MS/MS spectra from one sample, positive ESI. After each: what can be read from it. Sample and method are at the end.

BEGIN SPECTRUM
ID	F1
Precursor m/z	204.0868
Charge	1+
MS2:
84.044  258 [C4H6NO+ loss of C4H8O4]
85.028  408 [C4H5O2+ loss of C4H9NO3]
88.075  62 [C4H10NO+ loss of C4H4O4]
101.060  74 [C5H9O2+ loss of C3H5NO3]
126.055  999 [C6H8NO2+ loss of C2H6O3]
128.071  60 [C6H10NO2+ loss of C2H4O3]
128.106  85
130.066  58
130.085  90 [C6H12NO2+ loss of C2H2O3]
138.054  317 [C7H8NO2+ loss of CH6O3]
144.065  274 [C6H10NO3+ loss of C2H4O2]
144.101  127
145.049  270 [C6H9O4+ loss of C2H5NO]
158.081  65 [C7H12NO3+ loss of CH2O2]
162.056  53
162.076  65 [C6H12NO4+ loss of C2H2O]
168.065  101 [C8H10NO3+ loss of 2 H2O]
173.092  138
176.071  68
176.107  54
186.076  127 [C8H12NO4+ loss of H2O]
204.085  955 [C8H14NO5+ precursor]
END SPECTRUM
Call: Tentatively N-acetylglucosamine, CC(=O)NC1C(O)OC(CO)C(O)C1O or a related isomer (C8H15NO6, [M+H-H2O]+). tR 0.6 min.

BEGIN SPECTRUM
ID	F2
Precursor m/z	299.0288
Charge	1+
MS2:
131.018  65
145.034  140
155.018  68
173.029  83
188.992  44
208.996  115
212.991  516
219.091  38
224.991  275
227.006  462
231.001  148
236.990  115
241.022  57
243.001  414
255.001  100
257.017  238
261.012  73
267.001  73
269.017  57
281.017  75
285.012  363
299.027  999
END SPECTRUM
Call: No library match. Candidate ion formulas, none certain: C7H12N2O9P+, score 0.16. Losses from the precursor: H2O to 281.017, CH2O to 269.017, CH4O to 267.001, C2H2O to 257.017. tR 0.7 min.

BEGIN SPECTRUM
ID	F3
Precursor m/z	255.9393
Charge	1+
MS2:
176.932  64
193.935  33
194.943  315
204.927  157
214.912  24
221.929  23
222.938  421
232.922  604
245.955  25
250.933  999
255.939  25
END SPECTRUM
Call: Reads as inorganic or metal-containing ion. tR 0.8 min.

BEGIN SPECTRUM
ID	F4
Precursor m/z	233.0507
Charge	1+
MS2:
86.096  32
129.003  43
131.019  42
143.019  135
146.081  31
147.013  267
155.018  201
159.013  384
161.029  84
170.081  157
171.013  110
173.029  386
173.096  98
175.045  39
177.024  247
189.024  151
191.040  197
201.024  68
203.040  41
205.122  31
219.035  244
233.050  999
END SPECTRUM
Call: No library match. No formula scored well. Losses from the precursor: CH2O to 203.040, CH4O to 201.024, C2H2O to 191.040, C2H4O2 to 173.029. tR 0.8 min.

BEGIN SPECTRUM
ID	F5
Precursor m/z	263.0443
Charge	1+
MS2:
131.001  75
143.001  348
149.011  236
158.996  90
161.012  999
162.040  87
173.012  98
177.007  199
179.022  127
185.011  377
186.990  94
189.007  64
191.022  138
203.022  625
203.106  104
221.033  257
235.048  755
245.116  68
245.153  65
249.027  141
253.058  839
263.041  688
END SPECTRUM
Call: Reads as metal adduct ion. tR 0.9 min.

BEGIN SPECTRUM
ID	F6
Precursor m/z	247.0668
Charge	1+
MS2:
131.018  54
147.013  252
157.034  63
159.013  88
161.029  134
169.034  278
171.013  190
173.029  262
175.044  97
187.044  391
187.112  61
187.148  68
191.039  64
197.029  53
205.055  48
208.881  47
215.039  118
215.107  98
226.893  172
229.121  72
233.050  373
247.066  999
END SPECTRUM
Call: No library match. No formula scored well. Losses from the precursor: CH4O to 215.039, C2H2O to 205.055, C2H4O2 to 187.044. tR 0.9 min.

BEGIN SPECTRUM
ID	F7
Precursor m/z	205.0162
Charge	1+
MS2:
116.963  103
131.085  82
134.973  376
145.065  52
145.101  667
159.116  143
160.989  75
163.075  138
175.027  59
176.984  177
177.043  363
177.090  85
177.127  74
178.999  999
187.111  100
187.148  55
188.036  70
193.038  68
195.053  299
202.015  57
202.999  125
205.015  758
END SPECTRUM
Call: Probably not a sample metabolite as such: iron adduct ion, FeC6H13O4+. tR 1.0 min.

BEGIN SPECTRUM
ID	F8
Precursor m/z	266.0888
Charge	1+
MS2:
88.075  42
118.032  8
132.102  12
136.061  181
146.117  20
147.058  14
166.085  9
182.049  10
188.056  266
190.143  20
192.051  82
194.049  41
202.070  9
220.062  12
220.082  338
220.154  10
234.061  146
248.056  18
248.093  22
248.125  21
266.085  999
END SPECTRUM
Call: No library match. Candidate ion formulas, none certain: C10H12N5O4+, score 0.86. If right, neutral C10H11N5O4, [M+H]+. If C10H12N5O4+: main product ions: 234.061 C9H8N5O3+, 220.082 C9H10N5O2+, 192.051 C7H6N5O2+, 188.056 C8H6N5O+, 136.061 C5H6N5+. Losses from the precursor: CH4O to 234.061, CH2O2 to 220.082. tR 1.7 min.

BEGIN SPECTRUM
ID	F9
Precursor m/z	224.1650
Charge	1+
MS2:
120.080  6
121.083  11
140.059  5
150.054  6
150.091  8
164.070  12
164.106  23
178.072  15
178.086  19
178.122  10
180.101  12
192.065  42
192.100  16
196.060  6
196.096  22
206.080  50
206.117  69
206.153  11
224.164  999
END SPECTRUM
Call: Ion formula probably C13H22NO2+. tR 1.8 min.

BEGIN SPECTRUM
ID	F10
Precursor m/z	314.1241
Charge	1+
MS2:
70.065  26
99.044  999 [C5H7O2+]
101.059  116 [C5H9O2+]
112.075  30
115.075  51 [C6H11O2+ loss of C8H9NO5]
128.070  34
130.086  32
158.118  61 [C8H16NO2+ loss of C6H4O5]
163.096  40
224.102  37
255.049  88 [C11H11O7+ loss of C3H9N]
255.135  24
268.129  23
268.163  24
269.159  88
271.100  26
289.110  24
296.019  24
296.097  22
296.123  53
296.145  58
314.123  586 [C14H20NO7+ precursor]
END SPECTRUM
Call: Ion formula probably C14H20NO7+. tR 1.9 min.

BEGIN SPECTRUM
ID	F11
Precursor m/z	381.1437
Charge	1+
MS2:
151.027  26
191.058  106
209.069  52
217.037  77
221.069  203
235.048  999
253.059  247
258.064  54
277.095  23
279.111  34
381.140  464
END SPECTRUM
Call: Reads as metal adduct ion. tR 2.0 min.

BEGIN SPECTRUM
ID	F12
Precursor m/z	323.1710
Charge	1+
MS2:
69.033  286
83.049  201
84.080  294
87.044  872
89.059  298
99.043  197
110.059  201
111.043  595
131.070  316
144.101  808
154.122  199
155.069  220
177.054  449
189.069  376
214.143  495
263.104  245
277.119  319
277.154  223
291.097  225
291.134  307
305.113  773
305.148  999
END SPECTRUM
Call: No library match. No formula scored well. By mass alone: 154.122 C9H16NO+, 144.101 C7H14NO2+, 131.070 C6H11O3+, 111.043 C6H7O2+, 110.059 C6H8NO+, 89.059 C4H9O2+, 87.044 C4H7O2+, 84.080 C5H10N+, 83.049 C5H7O+, 69.033 C4H5O+. Possible markers: 89.059 (polyethylene glycol unit), 84.080 (lysine or pipecolate immonium). tR 2.5 min.

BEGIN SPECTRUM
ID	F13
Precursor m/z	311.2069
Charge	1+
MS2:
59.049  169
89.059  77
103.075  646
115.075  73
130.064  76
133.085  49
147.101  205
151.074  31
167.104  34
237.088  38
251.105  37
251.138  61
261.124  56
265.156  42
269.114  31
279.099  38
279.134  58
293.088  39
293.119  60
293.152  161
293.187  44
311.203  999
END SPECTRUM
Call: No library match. Candidate ion formulas, none certain: C14H31O7+, score 0.45. By mass alone: 147.101 C7H15O3+, 130.064 C9H8N+, 103.075 C5H11O2+, 89.059 C4H9O2+, 59.049 C3H7O+. tR 3.8 min.

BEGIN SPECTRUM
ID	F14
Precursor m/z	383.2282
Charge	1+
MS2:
59.049  31
87.044  98 [C4H7O2+]
89.059  457 [C4H9O2+]
101.059  999 [C5H9O2+]
107.070  38
113.059  251 [C6H9O2+]
115.075  25
131.071  26
133.086  300 [C6H13O3+]
177.112  44 [C8H17O4+]
351.200  20
383.231  116
END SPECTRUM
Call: Ion C17H35O9+, likely [M+H]+ of C17H34O9; structure open. tR 4.4 min.

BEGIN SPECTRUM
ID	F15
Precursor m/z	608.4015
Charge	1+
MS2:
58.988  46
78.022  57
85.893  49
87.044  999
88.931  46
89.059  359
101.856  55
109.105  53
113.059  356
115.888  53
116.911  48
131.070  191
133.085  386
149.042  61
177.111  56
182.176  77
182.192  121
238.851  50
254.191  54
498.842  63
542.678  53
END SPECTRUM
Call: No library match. No formula scored well. By mass alone: 133.085 C6H13O3+, 131.070 C6H11O3+, 89.059 C4H9O2+, 87.044 C4H7O2+. Possible markers: 133.085 (polyethylene glycol unit), 89.059 (polyethylene glycol unit). tR 4.7 min.

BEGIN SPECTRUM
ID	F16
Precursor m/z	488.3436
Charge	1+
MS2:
52.063  26
59.049  42 [C3H7O+]
60.927  29
89.059  38
114.101  55
117.054  999 [C5H9O3+]
131.129  210
132.132  44
146.853  28
161.080  104 [C7H13O4+]
194.117  36
206.196  27
273.176  42
296.060  26
298.152  40
308.204  27
309.881  28
331.128  47
360.215  26
470.225  49
480.002  36
488.339  85 [C22H50NO10+ precursor]
END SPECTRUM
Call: Ion C22H50NO10+, likely [M+NH4]+ of C22H46O10; structure open. This scan alone may not settle the call. tR 5.1 min.
Candidates for C22H46O10 [M+NH4]+, with the chance of each: 0.08 COCCOCCOCCOCCOCCOCCOCCOCCOCCOC(C)C; 0.07 CCCOCCOCCOCCOCCOCCOCCOCCOCCOCCOC; 0.85 not listed

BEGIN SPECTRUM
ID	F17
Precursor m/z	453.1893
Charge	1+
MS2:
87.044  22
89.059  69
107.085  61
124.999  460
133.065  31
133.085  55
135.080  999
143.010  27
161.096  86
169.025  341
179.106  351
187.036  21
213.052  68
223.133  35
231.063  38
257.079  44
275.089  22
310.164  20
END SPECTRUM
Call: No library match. Candidate ion formulas, none certain: C24H30NaO7+, score 0.29. By mass alone: 135.080 C9H11O+, 133.085 C6H13O3+, 107.085 C8H11+, 89.059 C4H9O2+. tR 5.4 min.

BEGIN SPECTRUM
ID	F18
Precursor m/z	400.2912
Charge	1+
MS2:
81.070  176 [C6H9+]
89.059  999 [C4H9O2+]
115.075  221 [C6H11O2+]
117.054  267 [C5H9O3+]
133.086  785 [C6H13O3+]
144.027  133
145.122  434 [C8H17O2+]
269.073  167
284.831  160
301.857  368
368.150  298
382.163  250
382.198  297
END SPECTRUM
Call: Tentatively CCCCOCCOCCOCCOCCOCCOCCOCCO (C18H38O8, [M+NH4]+). This scan alone may not settle the call. tR 5.7 min.
Candidates for C18H38O8 [M+NH4]+, with the chance of each: 0.65 CCCCOCCOCCOCCOCCOCCOCCOCCO; 0.35 not listed

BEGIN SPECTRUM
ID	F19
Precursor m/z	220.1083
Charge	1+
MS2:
87.044  67 [C4H7O2+ loss of C7H7N3]
134.071  18 [C7H8N3+ loss of C4H6O2]
196.030  24
220.109  999 [C11H14N3O2+ precursor]
END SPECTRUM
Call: Ion C11H14N3O2+, likely [M+H]+ of C11H13N3O2; structure open. tR 5.8 min.

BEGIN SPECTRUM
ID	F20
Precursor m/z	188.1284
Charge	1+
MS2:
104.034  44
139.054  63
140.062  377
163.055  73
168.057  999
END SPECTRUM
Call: Ion formula probably C9H18NO3+. This scan alone may not settle the call. tR 5.9 min.

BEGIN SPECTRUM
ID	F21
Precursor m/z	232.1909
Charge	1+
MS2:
88.075  999 [C4H10NO+ loss of C8H16O2]
106.086  179 [C4H12NO2+ loss of C8H14O]
110.015  43
112.030  54
136.030  96
148.031  41
150.047  38
160.030  125
164.026  36
171.137  856 [C10H19O2+ loss of C2H7NO]
184.030  103
188.025  110
192.020  83
196.030  115
208.030  49
212.025  130
214.085  91
216.020  54
220.030  205
226.040  35
230.036  34
232.190  506 [C12H26NO3+ precursor]
END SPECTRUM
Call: Ion C12H26NO3+, likely [M+H]+ of C12H25NO3; structure open. This scan alone may not settle the call. tR 6.2 min.
Candidates for C12H25NO3 [M+H]+, with the chance of each: 0.35 N,N-bis(2-hydroxyethyl)octanamide, CCCCCCCC(=O)N(CCO)CCO; 0.65 not listed

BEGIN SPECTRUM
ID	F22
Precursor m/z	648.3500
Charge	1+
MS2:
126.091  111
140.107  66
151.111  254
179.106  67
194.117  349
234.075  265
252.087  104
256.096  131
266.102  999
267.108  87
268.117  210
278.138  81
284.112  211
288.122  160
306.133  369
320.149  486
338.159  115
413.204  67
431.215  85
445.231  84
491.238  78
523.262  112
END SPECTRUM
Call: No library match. Candidate ion formulas, none certain: C33H50N3O10+, score 0.12; C34H54N3O5S2+, score 0.09. By mass alone: 151.111 C10H15O+, 140.107 C8H14NO+, 126.091 C7H12NO+. tR 6.8 min.

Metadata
Source given for the study: environmental samples
MS platform: LTQ Orbitrap Elite
Sample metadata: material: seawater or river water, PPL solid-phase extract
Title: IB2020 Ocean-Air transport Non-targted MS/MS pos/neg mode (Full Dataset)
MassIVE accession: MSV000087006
